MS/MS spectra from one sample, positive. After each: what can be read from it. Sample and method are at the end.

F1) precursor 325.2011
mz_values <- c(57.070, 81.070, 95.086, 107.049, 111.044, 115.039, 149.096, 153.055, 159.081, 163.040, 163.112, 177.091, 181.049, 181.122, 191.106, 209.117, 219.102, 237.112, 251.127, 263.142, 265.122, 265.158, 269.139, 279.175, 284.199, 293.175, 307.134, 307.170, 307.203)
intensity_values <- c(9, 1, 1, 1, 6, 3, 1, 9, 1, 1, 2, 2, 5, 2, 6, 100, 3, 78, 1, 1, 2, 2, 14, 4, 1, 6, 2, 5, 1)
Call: C18H29O5+; most likely C18H28O5 as [M+H]+. No structure assigned. (p = 0.83). Observed at 6.0 min.
Peak assignments: 293.175 C17H25O4+ (CH4O lost) | 269.139 C14H21O5+ (C4H8 lost) | 237.112 C13H17O4+ (C5H12O lost) | 209.117 C12H17O3+ | 191.106 C12H15O2+ | 181.049 C9H9O4+ | 153.055 C8H9O3+ | 111.044 C6H7O2+ | 57.070 C4H9+

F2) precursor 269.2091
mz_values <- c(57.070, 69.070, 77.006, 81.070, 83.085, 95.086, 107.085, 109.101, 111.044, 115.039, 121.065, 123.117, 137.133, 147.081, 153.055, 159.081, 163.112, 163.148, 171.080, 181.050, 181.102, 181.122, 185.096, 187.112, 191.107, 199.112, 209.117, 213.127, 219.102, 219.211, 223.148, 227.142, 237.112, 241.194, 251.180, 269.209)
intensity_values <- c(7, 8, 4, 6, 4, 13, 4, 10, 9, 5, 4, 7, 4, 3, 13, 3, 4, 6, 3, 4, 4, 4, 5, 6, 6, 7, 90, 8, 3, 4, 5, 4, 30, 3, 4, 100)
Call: Fragments with one fitting formula: 115.039 C5H7O3+, 109.101 C8H13+, 95.086 C7H11+, 69.070 C5H9+, 57.070 C4H9+. No formula scored well. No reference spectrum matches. Observed at 6.0 min.

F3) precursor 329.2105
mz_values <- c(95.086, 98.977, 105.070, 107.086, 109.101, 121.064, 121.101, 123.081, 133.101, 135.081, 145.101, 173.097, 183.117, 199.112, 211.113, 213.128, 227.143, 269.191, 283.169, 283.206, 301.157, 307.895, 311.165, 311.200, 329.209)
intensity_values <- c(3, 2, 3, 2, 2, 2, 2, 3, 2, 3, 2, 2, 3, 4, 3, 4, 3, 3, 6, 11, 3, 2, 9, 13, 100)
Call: Ion formula C21H29O3+; adduct and structure open. (p = 0.91). Observed at 6.0 min.
Peak assignments: 329.209 C21H29O3+ (precursor) | 283.206 C20H27O+ (CH2O2 lost) | 283.169 C19H23O2+ (C2H6O lost) | 269.191 C19H25O+ (C2H4O2 lost) | 227.143 C16H19O+ | 213.128 C15H17O+ | 211.113 C15H15O+ | 199.112 C14H15O+ | 183.117 C14H15+ | 173.097 C12H13O+ | 145.101 C11H13+ | 135.081 C9H11O+ | 133.101 C10H13+ | 123.081 C8H11O+ | 121.101 C9H13+ | 121.064 C8H9O+ | 109.101 C8H13+ | 107.086 C8H11+ | 105.070 C8H9+ | 95.086 C7H11+
Candidates, with the chance of each: 11% C=C1C(=O)C23C(C)C1CCC2C12COC3(O)CC1C(C)(C)CCC2O as [M+H-H2O]+ | 3% C=CC1(C)CC(=O)C2(C)C(C)CCC3(CC(=C)C(=O)C32)C(C)C1=O as [M+H]+ | 86% something else

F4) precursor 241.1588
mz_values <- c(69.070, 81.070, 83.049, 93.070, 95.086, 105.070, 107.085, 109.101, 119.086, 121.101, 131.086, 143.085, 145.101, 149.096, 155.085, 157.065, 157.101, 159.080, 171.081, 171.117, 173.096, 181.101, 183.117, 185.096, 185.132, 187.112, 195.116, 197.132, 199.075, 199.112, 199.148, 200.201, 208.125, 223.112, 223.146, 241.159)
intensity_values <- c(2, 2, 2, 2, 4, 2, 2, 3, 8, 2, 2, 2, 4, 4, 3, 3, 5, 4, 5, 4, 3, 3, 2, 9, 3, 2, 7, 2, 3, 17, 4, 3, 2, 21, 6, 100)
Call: Ion formula C17H21O+; adduct and structure open. (p = 0.94). Observed at 6.0 min.
Peak assignments: 241.159 C17H21O+ (precursor) | 208.125 C16H16+• | 199.148 C15H19+ (C2H2O lost) | 199.112 C14H15O+ (C3H6 lost) | 197.132 C15H17+ (C2H4O lost) | 195.116 C15H15+ (C2H6O lost) | 187.112 C13H15O+ (C4H6 lost) | 185.132 C14H17+ (C3H4O lost) | 185.096 C13H13O+ (C4H8 lost) | 183.117 C14H15+ (C3H6O lost) | 181.101 C14H13+ (C3H8O lost) | 173.096 C12H13O+ (C5H8 lost) | 171.117 C13H15+ (C4H6O lost) | 171.081 C12H11O+ (C5H10 lost) | 159.080 C11H11O+ (C6H10 lost) | 157.101 C12H13+ (C5H8O lost) | 157.065 C11H9O+ (C6H12 lost) | 155.085 C12H11+ (C5H10O lost) | 149.096 C10H13O+ (C7H8 lost) | 145.101 C11H13+ (C6H8O lost) | 143.085 C11H11+ (C6H10O lost) | 131.086 C10H11+ | 121.101 C9H13+ | 119.086 C9H11+ | 109.101 C8H13+ | 107.085 C8H11+ | 105.070 C8H9+ | 95.086 C7H11+ | 93.070 C7H9+ | 83.049 C5H7O+ | 81.070 C6H9+ | 69.070 C5H9+

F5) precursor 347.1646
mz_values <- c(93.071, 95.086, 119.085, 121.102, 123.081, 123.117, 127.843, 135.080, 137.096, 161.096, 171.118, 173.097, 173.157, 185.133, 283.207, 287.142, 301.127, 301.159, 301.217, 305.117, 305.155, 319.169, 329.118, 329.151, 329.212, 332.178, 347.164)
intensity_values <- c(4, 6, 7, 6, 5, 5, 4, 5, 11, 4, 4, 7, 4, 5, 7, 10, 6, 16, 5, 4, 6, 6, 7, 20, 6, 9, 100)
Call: Tentative composition C23H23O3+. (p = 0.82). Observed at 6.0 min.
Peak assignments: 347.164 C23H23O3+ (precursor) | 319.169 C22H23O2+ (CO lost) | 305.155 C21H21O2+ (C2H2O lost) | 305.117 C20H17O3+ (C3H6 lost) | 301.159 C22H21O+ (CH2O2 lost) | 185.133 C14H17+ | 173.097 C12H13O+ | 171.118 C13H15+ | 161.096 C11H13O+ | 137.096 C9H13O+ | 135.080 C9H11O+ | 123.117 C9H15+ | 123.081 C8H11O+ | 121.102 C9H13+ | 119.085 C9H11+ | 95.086 C7H11+ | 93.071 C7H9+

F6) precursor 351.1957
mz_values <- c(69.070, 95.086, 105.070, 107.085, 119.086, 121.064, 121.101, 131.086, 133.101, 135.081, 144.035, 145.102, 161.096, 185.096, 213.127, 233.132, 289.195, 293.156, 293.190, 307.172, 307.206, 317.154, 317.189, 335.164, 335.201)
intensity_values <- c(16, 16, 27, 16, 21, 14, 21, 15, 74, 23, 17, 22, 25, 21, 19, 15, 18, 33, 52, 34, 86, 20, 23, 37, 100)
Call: Tentative composition C23H27O3+. (p = 0.60). Observed at 5.9 min.
Peak assignments: 335.164 C22H23O3+ (CH4 lost) | 317.154 C22H21O2+ (CH6O lost) | 307.206 C22H27O+ (CO2 lost) | 293.190 C21H25O+ (C2H2O2 lost) | 289.195 C22H25+ (CH2O3 lost) | 233.132 C18H17+ | 213.127 C15H17O+ | 185.096 C13H13O+ | 161.096 C11H13O+ | 145.102 C11H13+ | 135.081 C9H11O+ | 133.101 C10H13+ | 131.086 C10H11+ | 121.101 C9H13+ | 121.064 C8H9O+ | 119.086 C9H11+ | 107.085 C8H11+ | 105.070 C8H9+ | 95.086 C7H11+ | 69.070 C5H9+

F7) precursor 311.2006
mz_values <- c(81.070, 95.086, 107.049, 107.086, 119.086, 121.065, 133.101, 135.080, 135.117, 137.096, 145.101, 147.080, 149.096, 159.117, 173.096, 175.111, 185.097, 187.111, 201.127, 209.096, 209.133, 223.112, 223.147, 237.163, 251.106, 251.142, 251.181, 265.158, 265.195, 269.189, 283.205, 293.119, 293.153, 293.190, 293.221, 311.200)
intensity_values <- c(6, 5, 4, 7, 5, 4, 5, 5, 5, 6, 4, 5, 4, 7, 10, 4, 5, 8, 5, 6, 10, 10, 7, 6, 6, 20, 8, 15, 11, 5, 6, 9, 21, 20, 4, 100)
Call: Ion formula C21H27O2+; adduct and structure open. (p = 0.99). Observed at 6.0 min.
Peak assignments: 311.200 C21H27O2+ (precursor) | 293.190 C21H25O+ (H2O lost) | 283.205 C20H27O+ (CO lost) | 269.189 C19H25O+ (C2H2O lost) | 265.195 C20H25+ (CH2O2 lost) | 265.158 C19H21O+ (C2H6O lost) | 237.163 C18H21+ (C3H6O2 lost) | 223.147 C17H19+ (C4H8O2 lost) | 223.112 C16H15O+ (C5H12O lost) | 209.133 C16H17+ | 209.096 C15H13O+ | 201.127 C14H17O+ | 187.111 C13H15O+ | 185.097 C13H13O+ | 173.096 C12H13O+ | 159.117 C12H15+ | 149.096 C10H13O+ | 147.080 C10H11O+ | 145.101 C11H13+ | 137.096 C9H13O+ | 135.117 C10H15+ | 135.080 C9H11O+ | 133.101 C10H13+ | 121.065 C8H9O+ | 119.086 C9H11+ | 107.086 C8H11+ | 107.049 C7H7O+ | 95.086 C7H11+ | 81.070 C6H9+

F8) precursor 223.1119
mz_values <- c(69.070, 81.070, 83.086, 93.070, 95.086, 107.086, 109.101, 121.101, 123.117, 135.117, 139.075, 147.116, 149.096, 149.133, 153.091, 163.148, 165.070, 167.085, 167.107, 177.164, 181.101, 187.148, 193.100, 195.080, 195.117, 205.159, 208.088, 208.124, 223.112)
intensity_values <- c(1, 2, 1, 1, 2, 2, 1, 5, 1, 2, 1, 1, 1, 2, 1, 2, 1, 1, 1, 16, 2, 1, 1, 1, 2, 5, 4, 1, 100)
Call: Tentative composition C16H15O+. This ion alone may not settle the call. Observed at 5.9 min.

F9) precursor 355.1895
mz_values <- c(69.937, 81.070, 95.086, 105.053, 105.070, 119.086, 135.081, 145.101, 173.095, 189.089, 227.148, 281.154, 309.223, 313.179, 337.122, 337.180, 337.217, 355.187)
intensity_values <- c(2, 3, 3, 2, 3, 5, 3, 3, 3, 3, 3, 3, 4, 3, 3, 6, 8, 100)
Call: Tentative composition C20H28NaO4+. This ion alone may not settle the call. (p = 0.53). Observed at 5.9 min.
Peak assignments: 355.187 C20H28NaO4+ (precursor) | 313.179 C20H25O3+ (H3NaO lost) | 281.154 C19H21O2+ (CH7NaO2 lost) | 189.089 C10H14NaO2+ | 173.095 C12H13O+ | 145.101 C11H13+ | 135.081 C9H11O+ | 119.086 C9H11+ | 105.070 C8H9+ | 95.086 C7H11+ | 81.070 C6H9+

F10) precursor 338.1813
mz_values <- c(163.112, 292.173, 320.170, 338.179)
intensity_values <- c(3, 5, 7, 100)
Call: Tentative composition C14H28NO8+. (p = 0.54). Observed at 5.8 min.
Peak assignments: 338.179 C14H28NO8+ (precursor) | 320.170 C14H26NO7+ (H2O lost) | 163.112 C11H15O+
Candidates for C14H27NO8 [M+H]+, with the chance of each: 37% CC1CC(O)C(O)C(O)C1NC1CC(O)(CO)C(O)C(O)C1O | 63% something else

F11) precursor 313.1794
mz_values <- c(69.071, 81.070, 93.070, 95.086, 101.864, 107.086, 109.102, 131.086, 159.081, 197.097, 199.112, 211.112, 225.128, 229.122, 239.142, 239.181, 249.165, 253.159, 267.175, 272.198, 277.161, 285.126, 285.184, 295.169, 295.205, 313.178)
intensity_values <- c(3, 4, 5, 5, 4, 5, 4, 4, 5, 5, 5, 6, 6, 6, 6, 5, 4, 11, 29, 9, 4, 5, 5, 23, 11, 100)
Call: Mass differences fit H2O to 295.169, CO to 285.184, CH2O2 to 267.175, C2H4O2 to 253.159. Fragments with one fitting formula: 131.086 C10H11+, 107.086 C8H11+, 95.086 C7H11+, 93.070 C7H9+, 81.070 C6H9+. No formula scored well. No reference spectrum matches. Observed at 5.8 min.

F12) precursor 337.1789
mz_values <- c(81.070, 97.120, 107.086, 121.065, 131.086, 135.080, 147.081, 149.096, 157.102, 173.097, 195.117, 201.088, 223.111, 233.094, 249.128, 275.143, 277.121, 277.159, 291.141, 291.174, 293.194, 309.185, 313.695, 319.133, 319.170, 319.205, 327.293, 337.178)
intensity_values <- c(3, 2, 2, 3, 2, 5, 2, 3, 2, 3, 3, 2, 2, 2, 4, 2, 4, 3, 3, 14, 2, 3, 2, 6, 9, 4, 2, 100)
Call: Tentative composition C20H26NaO3+. This ion alone may not settle the call. Observed at 5.9 min.

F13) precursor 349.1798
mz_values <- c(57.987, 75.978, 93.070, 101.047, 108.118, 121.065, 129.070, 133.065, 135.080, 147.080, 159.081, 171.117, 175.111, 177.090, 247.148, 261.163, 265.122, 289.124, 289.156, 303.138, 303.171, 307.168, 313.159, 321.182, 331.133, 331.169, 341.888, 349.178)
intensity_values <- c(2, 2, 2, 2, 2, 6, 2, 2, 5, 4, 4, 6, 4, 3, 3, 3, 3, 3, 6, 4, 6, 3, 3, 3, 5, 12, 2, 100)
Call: Tentative composition C23H25O3+. (p = 0.85). Observed at 5.9 min.
Peak assignments: 349.178 C23H25O3+ (precursor) | 331.169 C23H23O2+ (H2O lost) | 313.159 C23H21O+ (2 H2O lost) | 307.168 C21H23O2+ (C2H2O lost) | 303.138 C21H19O2+ (C2H6O lost) | 265.122 C18H17O2+ (C5H8O lost) | 247.148 C19H19+ | 177.090 C11H13O2+ | 175.111 C12H15O+ | 171.117 C13H15+ | 159.081 C11H11O+ | 147.080 C10H11O+ | 135.080 C9H11O+ | 133.065 C9H9O+ | 129.070 C10H9+ | 121.065 C8H9O+ | 93.070 C7H9+

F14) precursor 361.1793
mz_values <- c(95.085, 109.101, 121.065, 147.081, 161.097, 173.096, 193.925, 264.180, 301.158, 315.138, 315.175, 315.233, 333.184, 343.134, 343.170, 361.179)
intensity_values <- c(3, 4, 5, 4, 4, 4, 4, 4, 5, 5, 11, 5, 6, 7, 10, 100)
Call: Tentative composition C24H25O3+. (p = 0.81). Observed at 6.0 min.
Peak assignments: 361.179 C24H25O3+ (precursor) | 343.170 C24H23O2+ (H2O lost) | 333.184 C23H25O2+ (CO lost) | 315.175 C23H23O+ (CH2O2 lost) | 315.138 C22H19O2+ (C2H6O lost) | 301.158 C22H21O+ (C2H4O2 lost) | 173.096 C12H13O+ | 161.097 C11H13O+ | 147.081 C10H11O+ | 121.065 C8H9O+ | 109.101 C8H13+ | 95.085 C7H11+

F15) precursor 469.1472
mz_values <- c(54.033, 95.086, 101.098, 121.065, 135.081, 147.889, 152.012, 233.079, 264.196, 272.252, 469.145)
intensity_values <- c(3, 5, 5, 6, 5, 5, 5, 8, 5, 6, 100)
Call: Tentative composition C23H26NaO9+. Observed at 6.0 min.

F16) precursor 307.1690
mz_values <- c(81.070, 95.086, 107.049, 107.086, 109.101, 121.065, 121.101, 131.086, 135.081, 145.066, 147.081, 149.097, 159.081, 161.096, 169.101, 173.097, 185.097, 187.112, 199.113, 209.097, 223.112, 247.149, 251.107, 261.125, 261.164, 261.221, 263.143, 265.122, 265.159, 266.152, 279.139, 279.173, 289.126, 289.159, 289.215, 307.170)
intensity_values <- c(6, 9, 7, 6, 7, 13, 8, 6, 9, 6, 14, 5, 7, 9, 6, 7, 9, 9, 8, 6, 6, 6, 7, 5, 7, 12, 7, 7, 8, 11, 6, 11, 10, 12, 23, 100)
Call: Tentative composition C21H23O2+. (p = 0.58). Observed at 5.9 min.
Peak assignments: 307.170 C21H23O2+ (precursor) | 289.159 C21H21O+ (H2O lost) | 279.139 C19H19O2+ (C2H4 lost) | 265.159 C19H21O+ (C2H2O lost) | 265.122 C18H17O2+ (C3H6 lost) | 263.143 C19H19O+ (C2H4O lost) | 261.164 C20H21+ (CH2O2 lost) | 251.107 C17H15O2+ (C4H8 lost) | 247.149 C19H19+ (C2H4O2 lost) | 223.112 C16H15O+ (C5H8O lost) | 209.097 C15H13O+ (C6H10O lost) | 199.113 C14H15O+ | 187.112 C13H15O+ | 185.097 C13H13O+ | 173.097 C12H13O+ | 169.101 C13H13+ | 161.096 C11H13O+ | 159.081 C11H11O+ | 149.097 C10H13O+ | 147.081 C10H11O+ | 145.066 C10H9O+ | 135.081 C9H11O+ | 131.086 C10H11+ | 121.101 C9H13+ | 121.065 C8H9O+ | 109.101 C8H13+ | 107.086 C8H11+ | 107.049 C7H7O+ | 95.086 C7H11+ | 81.070 C6H9+

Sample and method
Source given for the study: environmental samples
Mass spectrometer: Q Exactive
Study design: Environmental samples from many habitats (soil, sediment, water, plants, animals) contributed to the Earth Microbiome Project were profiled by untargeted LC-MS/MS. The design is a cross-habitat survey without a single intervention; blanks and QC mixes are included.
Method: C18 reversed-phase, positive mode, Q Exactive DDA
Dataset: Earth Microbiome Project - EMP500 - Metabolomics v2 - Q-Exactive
